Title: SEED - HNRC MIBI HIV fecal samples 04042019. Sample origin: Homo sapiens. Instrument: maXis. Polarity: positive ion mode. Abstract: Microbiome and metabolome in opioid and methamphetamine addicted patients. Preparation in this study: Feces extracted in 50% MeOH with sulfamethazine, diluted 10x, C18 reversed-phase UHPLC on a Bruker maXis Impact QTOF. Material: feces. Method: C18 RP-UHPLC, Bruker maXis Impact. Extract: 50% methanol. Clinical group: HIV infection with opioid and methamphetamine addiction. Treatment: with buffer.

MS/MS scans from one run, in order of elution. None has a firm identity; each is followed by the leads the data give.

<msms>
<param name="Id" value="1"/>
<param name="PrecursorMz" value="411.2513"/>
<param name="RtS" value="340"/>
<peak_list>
<peak productMz="119.085" relInt="9" ion="C9H11+"/>
<peak productMz="121.101" relInt="15" ion="C9H13+"/>
<peak productMz="145.101" relInt="24" ion="C11H13+"/>
<peak productMz="147.115" relInt="19"/>
<peak productMz="149.132" relInt="12" ion="C11H17+"/>
<peak productMz="159.117" relInt="11" ion="C12H15+"/>
<peak productMz="199.149" relInt="17" ion="C15H19+"/>
<peak productMz="201.163" relInt="20" ion="C15H21+"/>
<peak productMz="213.166" relInt="14"/>
<peak productMz="215.180" relInt="16" ion="C16H23+"/>
<peak productMz="227.178" relInt="10"/>
<peak productMz="245.152" relInt="9" ion="C14H22NaO2+"/>
<peak productMz="309.258" relInt="64" ion="C23H33+"/>
<peak productMz="310.261" relInt="29"/>
<peak productMz="338.254" relInt="8"/>
<peak productMz="355.264" relInt="25"/>
<peak productMz="356.266" relInt="21"/>
<peak productMz="357.275" relInt="9"/>
<peak productMz="373.270" relInt="11"/>
<peak productMz="374.282" relInt="9"/>
<peak productMz="395.294" relInt="9"/>
<peak productMz="411.251" relInt="1000" ion="C24H36NaO4+ (precursor)"/>
</peak_list>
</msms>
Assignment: Ion formula probably C24H36NaO4+. Estimated probability 0.87.
Ranked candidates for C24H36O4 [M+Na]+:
3,12-Diketocholanic acid, CC(CCC(=O)O)C1CCC2C3CCC4CC(=O)CCC4(C)C3CC(=O)C12C, p=38%
3,7-Diketocholanic acid, CC(CCC(=O)O)C1CCC2C3C(=O)CC4CC(=O)CCC4(C)C3CCC12C, p=9%
other, p=53%

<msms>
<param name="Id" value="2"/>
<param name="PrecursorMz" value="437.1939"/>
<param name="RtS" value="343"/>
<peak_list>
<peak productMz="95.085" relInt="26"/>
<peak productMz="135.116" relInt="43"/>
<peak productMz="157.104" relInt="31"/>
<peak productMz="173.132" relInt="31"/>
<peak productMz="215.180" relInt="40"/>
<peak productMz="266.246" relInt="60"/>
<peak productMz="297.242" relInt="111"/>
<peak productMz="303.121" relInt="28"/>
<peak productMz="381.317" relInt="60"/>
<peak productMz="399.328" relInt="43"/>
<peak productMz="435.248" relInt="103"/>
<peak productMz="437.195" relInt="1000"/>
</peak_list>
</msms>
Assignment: Ion formula probably C24H30NaO6+. This scan alone may not settle the call.

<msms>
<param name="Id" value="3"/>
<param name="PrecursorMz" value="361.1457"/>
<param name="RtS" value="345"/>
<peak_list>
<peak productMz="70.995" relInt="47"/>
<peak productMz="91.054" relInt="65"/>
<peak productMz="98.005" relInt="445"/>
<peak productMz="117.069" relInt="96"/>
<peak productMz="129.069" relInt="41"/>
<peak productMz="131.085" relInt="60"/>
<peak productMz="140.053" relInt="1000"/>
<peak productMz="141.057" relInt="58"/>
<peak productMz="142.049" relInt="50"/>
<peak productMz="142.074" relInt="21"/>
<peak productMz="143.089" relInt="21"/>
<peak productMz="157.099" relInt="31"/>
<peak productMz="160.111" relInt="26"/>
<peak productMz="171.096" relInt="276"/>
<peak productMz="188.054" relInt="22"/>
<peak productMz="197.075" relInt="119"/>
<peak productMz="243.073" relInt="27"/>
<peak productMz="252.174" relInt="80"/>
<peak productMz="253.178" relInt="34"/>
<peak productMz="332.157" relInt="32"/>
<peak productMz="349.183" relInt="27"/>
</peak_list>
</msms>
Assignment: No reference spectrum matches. Formula: undetermined. Small ions: 142.049 C6H8NO3+, 131.085 C10H11+, 117.069 C9H9+, 91.054 C7H7+.

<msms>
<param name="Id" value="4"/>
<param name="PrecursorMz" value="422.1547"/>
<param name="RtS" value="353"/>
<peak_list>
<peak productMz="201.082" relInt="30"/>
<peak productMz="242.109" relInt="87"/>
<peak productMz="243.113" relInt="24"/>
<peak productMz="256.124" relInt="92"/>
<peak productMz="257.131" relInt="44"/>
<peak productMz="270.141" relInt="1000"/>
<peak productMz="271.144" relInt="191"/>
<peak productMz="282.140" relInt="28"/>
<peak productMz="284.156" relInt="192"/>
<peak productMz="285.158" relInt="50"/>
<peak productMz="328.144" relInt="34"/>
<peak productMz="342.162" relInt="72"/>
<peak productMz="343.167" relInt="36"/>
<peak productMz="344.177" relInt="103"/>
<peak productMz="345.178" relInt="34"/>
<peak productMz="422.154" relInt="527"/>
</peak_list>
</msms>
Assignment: Composition C20H25FN3O4S+; not identified further.

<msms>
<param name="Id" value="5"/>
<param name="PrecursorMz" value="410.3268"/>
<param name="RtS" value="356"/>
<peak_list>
<peak productMz="107.085" relInt="58" ion="C8H11+"/>
<peak productMz="121.102" relInt="67" ion="C9H13+"/>
<peak productMz="133.101" relInt="76" ion="C10H13+"/>
<peak productMz="135.117" relInt="106" ion="C10H15+"/>
<peak productMz="147.116" relInt="123" ion="C11H15+"/>
<peak productMz="149.132" relInt="93" ion="C11H17+"/>
<peak productMz="159.117" relInt="65" ion="C12H15+"/>
<peak productMz="161.132" relInt="120" ion="C12H17+"/>
<peak productMz="163.148" relInt="90" ion="C12H19+"/>
<peak productMz="175.148" relInt="100" ion="C13H19+"/>
<peak productMz="195.138" relInt="99" ion="C12H19O2+"/>
<peak productMz="215.180" relInt="144" ion="C16H23+"/>
<peak productMz="221.153" relInt="93" ion="C14H21O2+"/>
<peak productMz="247.170" relInt="143"/>
<peak productMz="261.186" relInt="90"/>
<peak productMz="275.199" relInt="84"/>
<peak productMz="337.252" relInt="135"/>
<peak productMz="339.268" relInt="77" ion="C24H35O+ loss of H9NO3"/>
<peak productMz="355.263" relInt="206"/>
<peak productMz="357.279" relInt="1000" ion="C24H37O2+ loss of 2 H2O + NH3"/>
<peak productMz="358.282" relInt="261"/>
<peak productMz="395.230" relInt="76"/>
</peak_list>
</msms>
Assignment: Likely ChenoDeoxyCholic acid, CC(CCC(=O)O)C1CCC2C3C(O)CC4CC(O)CCC4(C)C3CCC12C or a close isomer (C24H40O4, [M+NH4]+). Class: Steroids and steroid derivatives. Estimated probability 0.81.
Ranked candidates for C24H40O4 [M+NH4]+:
Deoxycholic acid, CC(CCC(=O)O)C1CCC2C3CCC4CC(O)CCC4(C)C3CC(O)C12C, p=30%
ChenoDeoxyCholic acid, CC(CCC(=O)O)C1CCC2C3C(O)CC4CC(O)CCC4(C)C3CCC12C, p=9%
Hyodeoxycholic acid, CC(CCC(=O)O)C1CCC2C3CC(O)C4CC(O)CCC4(C)C3CCC12C, p=9%
CC(CCC(=O)O)C1CCC2C3CCC4CC(O)CCC4(C)C3C(O)CC12C, p=5%
other, p=47%

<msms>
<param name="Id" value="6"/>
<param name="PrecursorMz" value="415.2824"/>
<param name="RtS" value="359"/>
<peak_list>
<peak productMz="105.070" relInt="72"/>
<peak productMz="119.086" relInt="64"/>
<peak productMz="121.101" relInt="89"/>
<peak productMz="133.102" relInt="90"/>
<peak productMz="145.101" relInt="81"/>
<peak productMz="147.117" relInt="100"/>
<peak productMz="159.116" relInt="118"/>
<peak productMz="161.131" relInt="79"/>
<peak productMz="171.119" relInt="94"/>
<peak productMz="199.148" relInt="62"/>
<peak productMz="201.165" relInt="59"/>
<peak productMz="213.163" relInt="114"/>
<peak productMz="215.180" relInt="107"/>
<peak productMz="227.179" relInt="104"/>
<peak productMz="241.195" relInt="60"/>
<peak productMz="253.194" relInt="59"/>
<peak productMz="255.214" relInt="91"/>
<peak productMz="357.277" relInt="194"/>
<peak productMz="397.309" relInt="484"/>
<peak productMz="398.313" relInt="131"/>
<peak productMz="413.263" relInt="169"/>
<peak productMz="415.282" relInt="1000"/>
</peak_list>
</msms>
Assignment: Composition C24H40NaO4+; not identified further.

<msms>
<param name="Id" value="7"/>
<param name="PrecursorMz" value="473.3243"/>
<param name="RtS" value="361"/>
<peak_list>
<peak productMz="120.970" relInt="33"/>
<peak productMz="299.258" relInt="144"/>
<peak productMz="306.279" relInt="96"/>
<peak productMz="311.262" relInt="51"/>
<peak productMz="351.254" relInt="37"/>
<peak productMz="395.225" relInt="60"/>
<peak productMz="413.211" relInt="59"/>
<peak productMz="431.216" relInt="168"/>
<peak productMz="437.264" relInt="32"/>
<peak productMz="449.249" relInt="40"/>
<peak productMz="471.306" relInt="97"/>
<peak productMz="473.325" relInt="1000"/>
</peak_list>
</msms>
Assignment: Ion formula probably C27H46NaO5+. This scan alone may not settle the call.

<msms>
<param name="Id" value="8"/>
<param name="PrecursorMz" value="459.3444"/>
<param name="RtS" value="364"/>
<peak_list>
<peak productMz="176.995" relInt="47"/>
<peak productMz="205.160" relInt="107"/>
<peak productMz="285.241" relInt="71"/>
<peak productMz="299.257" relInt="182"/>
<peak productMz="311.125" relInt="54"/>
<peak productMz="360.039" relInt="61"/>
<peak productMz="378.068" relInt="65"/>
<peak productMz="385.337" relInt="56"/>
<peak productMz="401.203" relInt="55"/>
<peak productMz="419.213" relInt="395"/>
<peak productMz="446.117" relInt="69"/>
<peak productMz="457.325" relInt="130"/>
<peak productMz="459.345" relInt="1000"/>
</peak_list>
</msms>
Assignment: Ion formula probably C27H48NaO4+. This ion alone may not settle the call.

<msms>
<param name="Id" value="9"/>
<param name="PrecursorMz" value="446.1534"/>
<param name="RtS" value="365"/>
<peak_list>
<peak productMz="143.005" relInt="37"/>
<peak productMz="214.051" relInt="21"/>
<peak productMz="344.049" relInt="1000" ion="C18H12ClFNO3+"/>
<peak productMz="345.052" relInt="165"/>
<peak productMz="346.046" relInt="163"/>
<peak productMz="347.051" relInt="24"/>
<peak productMz="362.060" relInt="325" ion="C18H14ClFNO4+ loss of C6H12"/>
<peak productMz="363.064" relInt="50"/>
<peak productMz="364.057" relInt="66"/>
<peak productMz="430.122" relInt="726" ion="C23H22ClFNO4+ loss of CH4"/>
<peak productMz="431.128" relInt="142"/>
<peak productMz="432.119" relInt="138"/>
</peak_list>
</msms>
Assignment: Likely formula C24H25ClFNO4 ([M+H]+, ion C24H26ClFNO4+). Estimated probability 0.73.
Ranked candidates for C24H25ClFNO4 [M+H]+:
CCC(C(C)C)n1cc(C(=O)O)c(=O)c2cc(Cc3cccc(Cl)c3F)c(OC)cc21, p=39%
other, p=61%

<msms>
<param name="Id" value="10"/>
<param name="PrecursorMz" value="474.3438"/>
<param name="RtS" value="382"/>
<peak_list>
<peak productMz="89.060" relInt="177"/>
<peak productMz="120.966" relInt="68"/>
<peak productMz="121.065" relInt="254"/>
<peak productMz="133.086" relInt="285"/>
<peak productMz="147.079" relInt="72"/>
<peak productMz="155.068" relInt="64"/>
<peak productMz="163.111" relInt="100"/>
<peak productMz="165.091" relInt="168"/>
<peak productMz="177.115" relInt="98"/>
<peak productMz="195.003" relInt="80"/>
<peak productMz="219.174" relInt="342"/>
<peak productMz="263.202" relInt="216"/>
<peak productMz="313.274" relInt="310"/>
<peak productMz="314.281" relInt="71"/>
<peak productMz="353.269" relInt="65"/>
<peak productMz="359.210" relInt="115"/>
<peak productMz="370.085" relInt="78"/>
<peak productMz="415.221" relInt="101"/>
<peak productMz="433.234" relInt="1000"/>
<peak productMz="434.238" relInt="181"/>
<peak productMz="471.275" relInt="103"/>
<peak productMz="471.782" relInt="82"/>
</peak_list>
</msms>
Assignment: Likely formula C25H44O7 ([M+NH4]+, ion C25H48NO7+).

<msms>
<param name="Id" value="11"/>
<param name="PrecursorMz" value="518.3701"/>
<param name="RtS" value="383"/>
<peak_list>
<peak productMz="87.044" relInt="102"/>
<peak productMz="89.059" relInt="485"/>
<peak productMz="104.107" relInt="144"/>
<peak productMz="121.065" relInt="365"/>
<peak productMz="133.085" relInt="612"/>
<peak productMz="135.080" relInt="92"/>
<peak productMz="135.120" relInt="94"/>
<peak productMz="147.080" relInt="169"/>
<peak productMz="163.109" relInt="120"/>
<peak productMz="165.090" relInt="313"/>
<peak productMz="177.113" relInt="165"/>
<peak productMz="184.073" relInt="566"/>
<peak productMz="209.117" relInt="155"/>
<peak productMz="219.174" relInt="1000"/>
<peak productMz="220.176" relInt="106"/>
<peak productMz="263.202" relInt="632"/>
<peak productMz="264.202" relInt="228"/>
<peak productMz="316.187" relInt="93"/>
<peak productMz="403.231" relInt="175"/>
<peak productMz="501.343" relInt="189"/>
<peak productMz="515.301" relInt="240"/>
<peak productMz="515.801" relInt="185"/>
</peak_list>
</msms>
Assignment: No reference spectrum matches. Formula: undetermined. Losses from the precursor: NH3 to 501.343. Small ions: 147.080 C10H11O+, 135.080 C9H11O+, 133.085 C6H13O3+, 121.065 C8H9O+, 104.107 C5H14NO+, 89.059 C4H9O2+, 87.044 C4H7O2+. Possible markers: 133.085 (polyethylene glycol unit), 89.059 (polyethylene glycol unit).

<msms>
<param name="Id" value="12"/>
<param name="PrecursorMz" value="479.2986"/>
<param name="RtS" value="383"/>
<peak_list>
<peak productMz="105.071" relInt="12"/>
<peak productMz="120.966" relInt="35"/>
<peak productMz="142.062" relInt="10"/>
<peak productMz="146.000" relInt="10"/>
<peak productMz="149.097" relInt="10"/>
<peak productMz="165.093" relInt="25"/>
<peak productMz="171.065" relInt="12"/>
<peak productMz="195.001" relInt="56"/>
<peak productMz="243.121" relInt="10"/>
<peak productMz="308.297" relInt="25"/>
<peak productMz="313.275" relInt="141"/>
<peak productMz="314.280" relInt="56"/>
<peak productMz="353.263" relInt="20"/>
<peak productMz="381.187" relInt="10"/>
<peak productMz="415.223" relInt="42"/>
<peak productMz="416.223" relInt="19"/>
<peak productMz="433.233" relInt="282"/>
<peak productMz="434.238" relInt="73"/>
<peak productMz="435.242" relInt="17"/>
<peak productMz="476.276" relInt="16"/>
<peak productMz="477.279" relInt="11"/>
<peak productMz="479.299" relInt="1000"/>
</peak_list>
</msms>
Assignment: Composition C25H44NaO7+; not identified further. This ion alone may not settle the call.

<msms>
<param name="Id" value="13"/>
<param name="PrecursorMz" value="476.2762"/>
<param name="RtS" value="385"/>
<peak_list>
<peak productMz="95.087" relInt="67"/>
<peak productMz="121.066" relInt="119"/>
<peak productMz="165.092" relInt="79"/>
<peak productMz="177.109" relInt="79"/>
<peak productMz="195.004" relInt="106" ion="C3H9NaO6P+"/>
<peak productMz="219.177" relInt="193"/>
<peak productMz="263.200" relInt="106"/>
<peak productMz="299.258" relInt="65" ion="C18H35O3+"/>
<peak productMz="308.296" relInt="161"/>
<peak productMz="309.145" relInt="63" ion="C11H27NaO6P+"/>
<peak productMz="313.274" relInt="630" ion="C19H37O3+"/>
<peak productMz="314.275" relInt="167"/>
<peak productMz="339.294" relInt="215"/>
<peak productMz="359.204" relInt="71"/>
<peak productMz="415.219" relInt="90"/>
<peak productMz="433.233" relInt="1000" ion="C19H39NaO7P+ loss of C2H5N"/>
<peak productMz="434.239" relInt="159"/>
</peak_list>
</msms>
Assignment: Ion formula probably C21H44NNaO7P+. Class: Glycerophospholipids. Estimated probability 0.56.

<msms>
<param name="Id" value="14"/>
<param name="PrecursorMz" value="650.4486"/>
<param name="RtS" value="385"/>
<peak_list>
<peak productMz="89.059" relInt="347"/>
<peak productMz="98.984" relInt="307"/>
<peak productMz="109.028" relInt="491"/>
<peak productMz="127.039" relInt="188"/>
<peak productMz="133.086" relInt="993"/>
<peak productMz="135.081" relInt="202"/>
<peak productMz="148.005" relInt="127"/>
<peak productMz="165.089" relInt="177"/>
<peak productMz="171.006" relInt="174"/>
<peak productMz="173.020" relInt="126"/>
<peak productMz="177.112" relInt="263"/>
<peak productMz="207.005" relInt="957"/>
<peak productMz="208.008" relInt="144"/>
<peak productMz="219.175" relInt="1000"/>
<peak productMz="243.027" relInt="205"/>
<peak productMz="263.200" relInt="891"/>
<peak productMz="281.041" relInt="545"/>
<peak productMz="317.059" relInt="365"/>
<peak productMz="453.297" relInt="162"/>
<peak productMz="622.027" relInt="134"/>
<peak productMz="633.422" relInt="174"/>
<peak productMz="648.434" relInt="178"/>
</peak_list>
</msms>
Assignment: Likely formula C33H60O11 ([M+NH4]+, ion C33H64NO11+).

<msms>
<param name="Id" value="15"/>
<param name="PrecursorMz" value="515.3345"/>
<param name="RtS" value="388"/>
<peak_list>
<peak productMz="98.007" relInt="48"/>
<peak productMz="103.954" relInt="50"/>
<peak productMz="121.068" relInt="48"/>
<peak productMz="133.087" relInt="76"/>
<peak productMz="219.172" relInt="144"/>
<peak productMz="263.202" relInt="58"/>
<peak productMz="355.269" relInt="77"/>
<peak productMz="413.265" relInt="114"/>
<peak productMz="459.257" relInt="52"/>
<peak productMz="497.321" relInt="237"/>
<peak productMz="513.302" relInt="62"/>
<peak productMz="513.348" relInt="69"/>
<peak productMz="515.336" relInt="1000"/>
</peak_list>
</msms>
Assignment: Ion formula probably C29H48NaO6+.
